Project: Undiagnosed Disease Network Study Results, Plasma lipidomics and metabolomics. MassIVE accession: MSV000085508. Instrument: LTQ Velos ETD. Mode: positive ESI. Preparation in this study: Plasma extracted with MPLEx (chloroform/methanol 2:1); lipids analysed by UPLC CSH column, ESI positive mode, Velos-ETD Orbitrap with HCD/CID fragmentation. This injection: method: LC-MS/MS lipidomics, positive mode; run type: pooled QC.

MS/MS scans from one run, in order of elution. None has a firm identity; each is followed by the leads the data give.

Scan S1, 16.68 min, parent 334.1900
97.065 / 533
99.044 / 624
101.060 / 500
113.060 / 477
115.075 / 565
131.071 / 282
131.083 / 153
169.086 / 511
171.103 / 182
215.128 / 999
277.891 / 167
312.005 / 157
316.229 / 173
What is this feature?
Low-mass fragments fit 131.071 C6H11O3+, 113.060 C6H9O2+.

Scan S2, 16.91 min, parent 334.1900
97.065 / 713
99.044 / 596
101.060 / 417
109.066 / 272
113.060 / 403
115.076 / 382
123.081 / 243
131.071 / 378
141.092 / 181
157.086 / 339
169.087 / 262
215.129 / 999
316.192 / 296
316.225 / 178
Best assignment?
Low-mass fragments fit 131.071 C6H11O3+, 115.076 C6H11O2+, 113.060 C6H9O2+, 101.060 C5H9O2+, 99.044 C5H7O2+.

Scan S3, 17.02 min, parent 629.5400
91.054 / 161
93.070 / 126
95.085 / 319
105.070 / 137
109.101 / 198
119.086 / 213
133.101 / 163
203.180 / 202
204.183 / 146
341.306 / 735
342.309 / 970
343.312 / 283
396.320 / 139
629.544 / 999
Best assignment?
Low-mass fragments fit 133.101 C10H13+, 119.086 C9H11+, 109.101 C8H13+, 95.085 C7H11+, 91.054 C7H7+. Possible markers: 91.054 (benzyl or tropylium).

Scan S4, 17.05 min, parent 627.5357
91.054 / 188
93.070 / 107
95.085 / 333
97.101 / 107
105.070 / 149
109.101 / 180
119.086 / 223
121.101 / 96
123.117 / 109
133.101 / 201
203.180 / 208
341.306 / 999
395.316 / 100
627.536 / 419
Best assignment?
Peaks explained: 341.306 C21H41O3+, 203.180 C15H23+, 119.086 C9H11+, 95.085 C7H11+. Best ion formula, uncertain: C41H71O4+.

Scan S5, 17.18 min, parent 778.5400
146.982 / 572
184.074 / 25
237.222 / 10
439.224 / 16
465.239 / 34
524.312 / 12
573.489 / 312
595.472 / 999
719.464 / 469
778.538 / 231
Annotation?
Best ion formula, uncertain: C42H78NNaO8P+. Likely class: Glycerophospholipids.

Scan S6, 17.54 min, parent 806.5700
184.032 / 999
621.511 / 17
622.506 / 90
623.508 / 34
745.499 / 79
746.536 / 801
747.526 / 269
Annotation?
Best ion formula, uncertain: C46H81NO8P+. A better scan would help confirm this.

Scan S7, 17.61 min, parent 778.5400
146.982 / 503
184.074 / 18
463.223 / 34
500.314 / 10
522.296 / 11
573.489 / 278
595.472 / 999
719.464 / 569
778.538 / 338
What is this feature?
Best ion formula, uncertain: C42H78NNaO8P+.

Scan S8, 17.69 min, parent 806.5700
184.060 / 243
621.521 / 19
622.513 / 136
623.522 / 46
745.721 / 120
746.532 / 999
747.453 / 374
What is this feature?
Best ion formula, uncertain: C46H81NO8P+. A better scan would help confirm this. Much of the strong signal is not assigned to this ion.

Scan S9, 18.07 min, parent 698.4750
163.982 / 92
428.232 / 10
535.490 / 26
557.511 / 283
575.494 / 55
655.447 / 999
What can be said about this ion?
Ion formula C36H70NNaO8P+; adduct and structure open. A better scan would help confirm this. Much of the strong signal is not assigned to this ion.

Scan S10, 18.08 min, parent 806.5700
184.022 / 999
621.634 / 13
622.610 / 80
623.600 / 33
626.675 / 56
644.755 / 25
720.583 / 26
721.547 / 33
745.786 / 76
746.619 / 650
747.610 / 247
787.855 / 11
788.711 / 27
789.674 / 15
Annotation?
Best ion formula, uncertain: C46H81NO8P+. A better scan would help confirm this.

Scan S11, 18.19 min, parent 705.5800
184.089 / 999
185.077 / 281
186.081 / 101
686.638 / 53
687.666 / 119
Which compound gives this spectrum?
Best ion formula, uncertain: C40H82O7P+. A better scan would help confirm this.

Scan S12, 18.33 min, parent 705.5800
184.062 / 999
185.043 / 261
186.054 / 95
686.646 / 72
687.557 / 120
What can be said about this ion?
Best ion formula, uncertain: C40H82O7P+. A better scan would help confirm this. Much of the strong signal is not assigned to this ion.

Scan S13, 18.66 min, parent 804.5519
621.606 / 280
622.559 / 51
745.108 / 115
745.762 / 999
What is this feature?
Ion formula C44H80NNaO8P+; adduct and structure open. A better scan would help confirm this. Much of the strong signal is not assigned to this ion.

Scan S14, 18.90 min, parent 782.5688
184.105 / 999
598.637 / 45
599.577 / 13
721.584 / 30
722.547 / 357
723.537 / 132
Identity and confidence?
Losses from the precursor: C2H4O2 to 722.547. Best ion formula, uncertain: C44H81NO8P+. Much of the strong signal is not assigned to this ion.

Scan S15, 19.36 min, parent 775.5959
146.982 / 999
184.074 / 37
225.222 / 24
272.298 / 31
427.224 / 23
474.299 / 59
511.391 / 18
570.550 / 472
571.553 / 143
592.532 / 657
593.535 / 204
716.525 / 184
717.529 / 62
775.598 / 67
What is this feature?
Losses from the precursor: C3H9N to 716.525. Best ion formula, uncertain: C42H84N2O8P+. A better scan would help confirm this.

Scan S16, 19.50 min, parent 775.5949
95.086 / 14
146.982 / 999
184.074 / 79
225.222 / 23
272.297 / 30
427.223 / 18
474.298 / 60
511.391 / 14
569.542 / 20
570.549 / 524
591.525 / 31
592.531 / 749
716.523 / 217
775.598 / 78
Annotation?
Losses from the precursor: C3H9N to 716.523. Best ion formula, uncertain: C42H84N2O8P+. A better scan would help confirm this.

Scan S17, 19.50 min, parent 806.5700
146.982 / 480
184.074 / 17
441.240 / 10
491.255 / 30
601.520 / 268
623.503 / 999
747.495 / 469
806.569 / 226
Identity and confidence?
Losses from the precursor: C3H9N to 747.495. Fragments: 747.495 C41H73NaO8P+, 146.982 C2H5NaO4P+. Likely the lipid PC 36:3 (C44H82NO8P, [M+Na]+).

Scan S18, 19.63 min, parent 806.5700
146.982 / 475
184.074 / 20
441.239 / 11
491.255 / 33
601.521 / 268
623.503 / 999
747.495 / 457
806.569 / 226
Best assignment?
Losses from the precursor: C3H9N to 747.495. Likely the lipid PC 36:3 (C44H82NO8P, [M+Na]+).

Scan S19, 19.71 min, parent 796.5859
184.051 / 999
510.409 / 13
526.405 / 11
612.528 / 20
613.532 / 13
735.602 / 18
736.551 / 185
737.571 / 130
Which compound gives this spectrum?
Best ion formula, uncertain: C45H83NO8P+. A better scan would help confirm this.

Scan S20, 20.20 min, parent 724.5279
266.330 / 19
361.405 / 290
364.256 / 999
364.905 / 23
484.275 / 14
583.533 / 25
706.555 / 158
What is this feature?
Best ion formula, uncertain: C41H75NO7P+.

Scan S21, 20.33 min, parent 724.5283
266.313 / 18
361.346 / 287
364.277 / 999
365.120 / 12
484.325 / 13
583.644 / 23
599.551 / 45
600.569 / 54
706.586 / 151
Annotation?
Best ion formula, uncertain: C41H75NO7P+. A better scan would help confirm this.

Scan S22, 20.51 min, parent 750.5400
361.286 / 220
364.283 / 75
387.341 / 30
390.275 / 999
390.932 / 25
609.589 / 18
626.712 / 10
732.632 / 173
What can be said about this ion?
Ion formula C43H77NO7P+; adduct and structure open. A better scan would help confirm this.

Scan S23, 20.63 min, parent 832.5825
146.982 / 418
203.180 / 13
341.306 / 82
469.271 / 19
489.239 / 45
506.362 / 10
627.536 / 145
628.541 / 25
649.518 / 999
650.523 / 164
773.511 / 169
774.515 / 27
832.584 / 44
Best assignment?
Losses from the precursor: C3H9N to 773.511. Tentatively the lipid PC 38:4 (C46H84NO8P, [M+Na]+).

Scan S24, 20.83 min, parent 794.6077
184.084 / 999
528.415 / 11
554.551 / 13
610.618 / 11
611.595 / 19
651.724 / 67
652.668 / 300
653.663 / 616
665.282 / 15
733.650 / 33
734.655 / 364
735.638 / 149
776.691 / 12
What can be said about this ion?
Best ion formula, uncertain: C46H85NO7P+. A better scan would help confirm this. Much of the strong signal is not assigned to this ion.

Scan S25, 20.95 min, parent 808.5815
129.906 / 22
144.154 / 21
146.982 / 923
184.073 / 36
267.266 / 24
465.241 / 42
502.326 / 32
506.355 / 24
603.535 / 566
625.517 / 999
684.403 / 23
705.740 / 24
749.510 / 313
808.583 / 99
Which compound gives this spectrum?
Losses from the precursor: C3H9N to 749.510. Assigned ions: 749.510 C41H75NaO8P+, 146.982 C2H5NaO4P+. Best ion formula, uncertain: C44H84NNaO8P+.

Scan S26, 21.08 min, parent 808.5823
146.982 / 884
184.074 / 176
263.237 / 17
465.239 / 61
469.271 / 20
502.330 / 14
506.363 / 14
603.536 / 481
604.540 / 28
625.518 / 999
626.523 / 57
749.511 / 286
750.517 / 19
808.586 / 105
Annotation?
Losses from the precursor: C3H9N to 749.511. Assigned ions: 749.511 C41H75NaO8P+, 465.239 C23H39NaO6P+, 146.982 C2H5NaO4P+. Ion formula C44H84NNaO8P+; adduct and structure open. Likely class: Glycerophospholipids.

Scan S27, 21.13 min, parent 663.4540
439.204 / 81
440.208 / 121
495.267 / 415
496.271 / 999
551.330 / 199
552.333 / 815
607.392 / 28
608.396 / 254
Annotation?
Likely Tris(2,4-di-tert-butylphenyl)phosphate, CC(C)(C)c1ccc(OP(=O)(Oc2ccc(C(C)(C)C)cc2C(C)(C)C)Oc2ccc(C(C)(C)C)cc2C(C)(C)C)c(C(C)(C)C)c1 (C42H63O4P, [M+H]+).

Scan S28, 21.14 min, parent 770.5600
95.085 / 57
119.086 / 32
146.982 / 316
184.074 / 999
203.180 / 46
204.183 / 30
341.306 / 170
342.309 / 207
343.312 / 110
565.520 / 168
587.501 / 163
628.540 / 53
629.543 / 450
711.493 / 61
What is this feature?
Losses from the precursor: C2H8NO4P to 629.543. Low-mass fragments fit 95.085 C7H11+.

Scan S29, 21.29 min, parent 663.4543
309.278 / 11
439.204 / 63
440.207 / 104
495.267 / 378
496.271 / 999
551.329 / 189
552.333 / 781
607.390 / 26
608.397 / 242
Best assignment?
Likely Tris(2,4-di-tert-butylphenyl)phosphate, CC(C)(C)c1ccc(OP(=O)(Oc2ccc(C(C)(C)C)cc2C(C)(C)C)Oc2ccc(C(C)(C)C)cc2C(C)(C)C)c(C(C)(C)C)c1 (C42H63O4P, [M+H]+).
